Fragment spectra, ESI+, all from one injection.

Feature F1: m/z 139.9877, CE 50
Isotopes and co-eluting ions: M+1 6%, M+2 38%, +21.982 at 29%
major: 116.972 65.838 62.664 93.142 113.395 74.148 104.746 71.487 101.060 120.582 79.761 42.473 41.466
Reads as inorganic or metal-containing ion. This scan alone may not settle the call. (p = 0.78). Observed at 15 s.

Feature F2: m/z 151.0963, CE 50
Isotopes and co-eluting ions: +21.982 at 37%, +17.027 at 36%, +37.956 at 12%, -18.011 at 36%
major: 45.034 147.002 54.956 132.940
Likely formula C6H14O4 ([M+H]+, ion C6H15O4+). Much of the strong signal is not assigned to this ion. Observed at 15 s.

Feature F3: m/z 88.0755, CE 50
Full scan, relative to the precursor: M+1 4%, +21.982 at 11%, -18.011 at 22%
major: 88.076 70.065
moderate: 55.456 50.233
Likely formula C4H9NO ([M+H]+, ion C4H10NO+). This scan alone may not settle the call. (p = 0.86). Observed at 18 s.
Assigned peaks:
  70.065: C4H8N+
  88.076: C4H10NO+ (precursor)

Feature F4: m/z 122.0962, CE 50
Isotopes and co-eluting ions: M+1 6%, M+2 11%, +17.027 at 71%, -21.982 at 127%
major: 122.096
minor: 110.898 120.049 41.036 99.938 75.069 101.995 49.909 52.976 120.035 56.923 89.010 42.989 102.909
Best ion formula, uncertain: C8H12N+. Another ion of the same compound would help confirm this. Observed at 16 s.

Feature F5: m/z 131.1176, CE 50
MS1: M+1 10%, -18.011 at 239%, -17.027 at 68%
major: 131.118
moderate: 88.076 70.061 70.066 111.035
Likely formula C6H14N2O ([M+H]+, ion C6H15N2O+). (p = 0.78). Observed at 14 s.
Assigned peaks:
  70.066: C4H8N+
  88.076: C4H10NO+
  131.118: C6H15N2O+ (precursor)
Structure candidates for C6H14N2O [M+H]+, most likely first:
  C=CN(CCO)N(C)C (in silico) (7%)
  1-Piperazineethanol, OCCN1CCNCC1 (4%)
  something else (89%)

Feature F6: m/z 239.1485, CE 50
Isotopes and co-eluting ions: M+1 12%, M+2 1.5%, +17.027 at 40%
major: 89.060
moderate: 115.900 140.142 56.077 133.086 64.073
[M+H]+ of C10H22O6; best candidate, uncertain: pentaethylene glycol, OCCOCCOCCOCCOCCO. (p = 0.61). Observed at 16 s.
Assigned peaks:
  89.060: C4H9O2+
  133.086: C6H13O3+
Structure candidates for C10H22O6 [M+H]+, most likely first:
  pentaethylene glycol, OCCOCCOCCOCCOCCO (61%)
  something else (39%)

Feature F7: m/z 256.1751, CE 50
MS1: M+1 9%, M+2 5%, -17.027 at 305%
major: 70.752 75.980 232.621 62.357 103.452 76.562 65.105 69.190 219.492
Best ion formula, uncertain: C10H26NO6+. Another ion of the same compound would help confirm this. Much of the strong signal is not assigned to this ion. Observed at 18 s.

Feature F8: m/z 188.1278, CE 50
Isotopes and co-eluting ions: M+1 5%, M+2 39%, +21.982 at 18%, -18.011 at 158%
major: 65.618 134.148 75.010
The ion is C9H18NO3+. Another ion of the same compound would help confirm this. Much of the strong signal is not assigned to this ion. Observed at 17 s.

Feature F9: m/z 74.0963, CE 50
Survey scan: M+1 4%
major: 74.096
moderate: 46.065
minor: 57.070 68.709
The ion is C4H12N+. Class: Organonitrogen compounds. Possibly formed in the source. (p = 1.00). Observed at 15 s.
Assigned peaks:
  46.065: C2H8N+
  57.070: C4H9+
  74.096: C4H12N+ (precursor)

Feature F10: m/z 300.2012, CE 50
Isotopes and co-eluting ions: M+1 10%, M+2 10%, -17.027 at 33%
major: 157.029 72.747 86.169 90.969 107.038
The ion is C12H30NO7+. This scan alone may not settle the call. Much of the strong signal is not assigned to this ion. Observed at 18 s.

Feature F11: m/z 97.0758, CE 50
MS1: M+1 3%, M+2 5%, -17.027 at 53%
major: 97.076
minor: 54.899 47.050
Best ion formula, uncertain: C5H9N2+. This scan alone may not settle the call. Observed at 16 s.

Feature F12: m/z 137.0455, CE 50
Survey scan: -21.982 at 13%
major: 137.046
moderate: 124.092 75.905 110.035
Best ion formula, uncertain: C5H5N4O+. Observed at 16 s.

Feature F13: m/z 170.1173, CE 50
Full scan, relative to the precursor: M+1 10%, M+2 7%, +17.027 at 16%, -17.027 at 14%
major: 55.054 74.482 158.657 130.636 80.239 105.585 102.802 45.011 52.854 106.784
The ion is C9H16NO2+. Much of the strong signal is not assigned to this ion. Observed at 15 s.

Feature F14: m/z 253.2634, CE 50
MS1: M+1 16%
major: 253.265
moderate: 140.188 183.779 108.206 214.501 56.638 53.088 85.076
The ion is C16H33N2+. This scan alone may not settle the call. Much of the strong signal is not assigned to this ion. Observed at 17 s.

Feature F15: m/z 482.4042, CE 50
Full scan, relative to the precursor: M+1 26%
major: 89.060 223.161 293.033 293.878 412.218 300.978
The ion is C25H56NO7+. This scan alone may not settle the call. Much of the strong signal is not assigned to this ion. Observed at 16 s.

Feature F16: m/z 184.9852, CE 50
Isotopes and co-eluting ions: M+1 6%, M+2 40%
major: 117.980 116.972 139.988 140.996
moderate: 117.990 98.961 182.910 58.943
Reads as inorganic or metal-containing ion. (p = 0.80). Observed at 18 s.

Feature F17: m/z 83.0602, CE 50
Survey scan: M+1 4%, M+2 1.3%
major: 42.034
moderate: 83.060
The ion is C4H7N2+. This scan alone may not settle the call. (p = 0.98). Observed at 17 s.
Assigned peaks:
  42.034: C2H4N+
  83.060: C4H7N2+ (precursor)

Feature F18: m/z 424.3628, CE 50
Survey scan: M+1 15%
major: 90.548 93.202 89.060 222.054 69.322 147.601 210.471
Best ion formula, uncertain: C22H50NO6+. This scan alone may not settle the call. Much of the strong signal is not assigned to this ion. Observed at 15 s.

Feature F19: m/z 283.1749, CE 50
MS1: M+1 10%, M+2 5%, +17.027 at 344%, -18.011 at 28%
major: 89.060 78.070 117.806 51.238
The ion is C12H27O7+. This scan alone may not settle the call. Much of the strong signal is not assigned to this ion. Observed at 15 s.

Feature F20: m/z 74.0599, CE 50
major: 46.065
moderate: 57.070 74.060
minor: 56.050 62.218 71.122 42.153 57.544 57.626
Likely formula C3H7NO ([M+H]+, ion C3H8NO+). (p = 0.98) The spectrum may be mixed. Observed at 14 s.
Assigned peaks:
  46.065: C2H8N+
  56.050: C3H6N+
  74.060: C3H8NO+ (precursor)
Structure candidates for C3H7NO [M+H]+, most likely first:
  Dimethylformamide, CN(C)C=O (49%)
  N-Methylacetamide, CNC(C)=O (11%)
  something else (40%)

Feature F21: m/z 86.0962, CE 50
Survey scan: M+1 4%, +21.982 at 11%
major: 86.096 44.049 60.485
The ion is C5H12N+. This scan alone may not settle the call. (p = 0.96). Observed at 14 s.
Assigned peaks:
  44.049: C2H6N+
  86.096: C5H12N+ (precursor)

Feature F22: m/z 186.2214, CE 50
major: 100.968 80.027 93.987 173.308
The ion is C12H28N+. Much of the strong signal is not assigned to this ion. The spectrum may be mixed. Observed at 15 s.

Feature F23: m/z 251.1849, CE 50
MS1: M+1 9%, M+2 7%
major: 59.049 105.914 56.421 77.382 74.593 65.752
The ion is C12H27O5+. This scan alone may not settle the call. Much of the strong signal is not assigned to this ion. Observed at 17 s.

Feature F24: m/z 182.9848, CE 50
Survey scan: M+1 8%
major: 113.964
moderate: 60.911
Reads as inorganic or metal-containing ion. This scan alone may not settle the call. (p = 0.78). Observed at 16 s.

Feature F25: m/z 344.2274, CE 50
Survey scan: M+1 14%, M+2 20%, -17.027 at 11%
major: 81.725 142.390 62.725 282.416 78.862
Best ion formula, uncertain: C14H34NO8+. This scan alone may not settle the call. Much of the strong signal is not assigned to this ion. Observed at 15 s.

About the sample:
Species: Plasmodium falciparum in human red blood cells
MS platform: Thermo Orbitrap Exploris 240
Dose: 41 µM
Strain: PfD7-GFP
Material: red blood cells
Health: infected
Time: 8 h
Sample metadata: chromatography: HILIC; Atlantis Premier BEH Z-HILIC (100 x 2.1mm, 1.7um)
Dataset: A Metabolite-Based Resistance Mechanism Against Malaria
